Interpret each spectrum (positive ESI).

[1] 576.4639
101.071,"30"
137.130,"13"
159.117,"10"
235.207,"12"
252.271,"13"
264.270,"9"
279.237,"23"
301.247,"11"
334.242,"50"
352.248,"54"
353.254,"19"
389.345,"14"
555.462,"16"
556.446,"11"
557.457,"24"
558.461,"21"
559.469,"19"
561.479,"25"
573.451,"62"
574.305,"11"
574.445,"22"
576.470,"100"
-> Fragments with one fitting formula: 159.117 C12H15+, 101.071 C4H9N2O+. Formula: undetermined. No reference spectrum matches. Eluted at 11.7 min.

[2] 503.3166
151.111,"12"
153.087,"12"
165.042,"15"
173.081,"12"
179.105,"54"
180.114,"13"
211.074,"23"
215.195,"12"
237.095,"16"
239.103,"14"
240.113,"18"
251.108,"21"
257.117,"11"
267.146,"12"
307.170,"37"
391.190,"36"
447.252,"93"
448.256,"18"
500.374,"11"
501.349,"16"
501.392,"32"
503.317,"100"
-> Precursor loses C4H8 to 447.252. Formula: undetermined. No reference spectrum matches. Eluted at 11.7 min.

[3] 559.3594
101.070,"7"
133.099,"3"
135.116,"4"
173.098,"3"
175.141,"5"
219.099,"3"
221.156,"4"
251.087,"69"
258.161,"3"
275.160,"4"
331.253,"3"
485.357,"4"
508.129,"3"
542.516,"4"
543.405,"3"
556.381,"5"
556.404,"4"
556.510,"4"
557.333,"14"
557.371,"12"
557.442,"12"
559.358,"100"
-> Best ion formula, uncertain: C33H51O7+. A better scan would help confirm this. Eluted at 11.9 min.

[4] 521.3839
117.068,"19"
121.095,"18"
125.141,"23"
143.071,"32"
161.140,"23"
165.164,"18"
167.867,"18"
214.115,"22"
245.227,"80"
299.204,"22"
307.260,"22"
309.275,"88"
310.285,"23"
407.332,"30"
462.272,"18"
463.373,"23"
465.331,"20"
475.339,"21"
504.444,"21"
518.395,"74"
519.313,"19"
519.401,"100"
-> Fragments with one fitting formula: 165.164 C12H21+, 161.140 C6H17N4O+. Formula: undetermined. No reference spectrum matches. Eluted at 11.9 min.

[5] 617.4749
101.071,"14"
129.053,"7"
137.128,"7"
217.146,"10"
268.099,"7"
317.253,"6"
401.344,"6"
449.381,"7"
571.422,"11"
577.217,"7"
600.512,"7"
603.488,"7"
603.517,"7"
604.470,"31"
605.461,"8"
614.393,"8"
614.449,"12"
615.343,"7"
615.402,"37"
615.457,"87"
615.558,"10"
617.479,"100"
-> Best ion formula, uncertain: C38H65O6+. A better scan would help confirm this. Eluted at 12.1 min.

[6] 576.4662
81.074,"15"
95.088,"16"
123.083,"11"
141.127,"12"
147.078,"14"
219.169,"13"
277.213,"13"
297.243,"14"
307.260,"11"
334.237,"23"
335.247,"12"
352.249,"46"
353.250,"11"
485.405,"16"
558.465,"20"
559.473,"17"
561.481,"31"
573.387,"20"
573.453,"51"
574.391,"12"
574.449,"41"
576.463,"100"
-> Best ion formula, uncertain: C32H66NO5S+. A better scan would help confirm this. Eluted at 12.3 min.

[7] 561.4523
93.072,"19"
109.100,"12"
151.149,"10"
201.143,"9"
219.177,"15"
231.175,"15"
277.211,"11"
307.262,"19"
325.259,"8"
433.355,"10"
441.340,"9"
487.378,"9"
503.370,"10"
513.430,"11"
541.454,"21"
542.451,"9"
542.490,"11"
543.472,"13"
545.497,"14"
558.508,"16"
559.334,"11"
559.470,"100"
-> Formula: undetermined. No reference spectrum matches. Eluted at 12.3 min.

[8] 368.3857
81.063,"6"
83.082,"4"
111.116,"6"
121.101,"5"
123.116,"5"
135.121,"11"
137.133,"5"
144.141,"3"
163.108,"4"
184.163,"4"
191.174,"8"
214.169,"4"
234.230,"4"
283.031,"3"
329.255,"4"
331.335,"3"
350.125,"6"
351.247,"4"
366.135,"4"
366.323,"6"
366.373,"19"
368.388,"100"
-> Best ion formula, uncertain: C24H50NO+. Eluted at 12.4 min.

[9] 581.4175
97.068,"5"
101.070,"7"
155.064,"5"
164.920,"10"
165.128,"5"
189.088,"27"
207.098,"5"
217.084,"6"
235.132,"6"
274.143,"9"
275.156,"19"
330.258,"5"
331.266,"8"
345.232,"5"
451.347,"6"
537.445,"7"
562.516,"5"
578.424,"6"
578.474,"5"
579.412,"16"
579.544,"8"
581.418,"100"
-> Fragments with one fitting formula: 165.128 C11H17O+, 101.070 C4H9N2O+. Formula: undetermined. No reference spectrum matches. Eluted at 12.6 min.

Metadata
Sample origin: Mus musculus
MS platform: maXis
Preparation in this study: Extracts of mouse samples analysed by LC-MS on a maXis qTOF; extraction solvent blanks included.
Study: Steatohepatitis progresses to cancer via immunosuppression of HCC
Tags: HCC, NAFLD, NASH
